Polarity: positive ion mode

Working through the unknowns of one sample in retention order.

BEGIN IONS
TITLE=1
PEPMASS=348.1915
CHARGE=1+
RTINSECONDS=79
84.081 186 C5H10N+
86.096 49 C5H12N+
96.033 49
114.066 433 C4H8N3O+
184.947 50
208.785 53
230.913 47
269.100 83
285.160 82 C17H21N2O2+
303.171 208 C17H23N2O3+
329.846 62
348.192 999 C18H26N3O4+ precursor
END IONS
Tentative composition C18H26N3O4+. Another ion of the same compound would help confirm this. Estimated probability 0.76.

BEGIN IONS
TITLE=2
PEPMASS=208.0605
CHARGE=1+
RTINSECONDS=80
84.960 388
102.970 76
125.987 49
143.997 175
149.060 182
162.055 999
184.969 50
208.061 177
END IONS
Likely calcium adduct ion: CaC4H14N3O4+. Estimated probability 0.60.

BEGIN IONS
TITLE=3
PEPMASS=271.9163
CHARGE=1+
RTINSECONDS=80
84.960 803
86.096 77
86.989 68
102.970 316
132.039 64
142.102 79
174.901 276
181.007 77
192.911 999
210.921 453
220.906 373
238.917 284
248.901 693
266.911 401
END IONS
Reads as inorganic or metal-containing ion. Estimated probability 0.80.
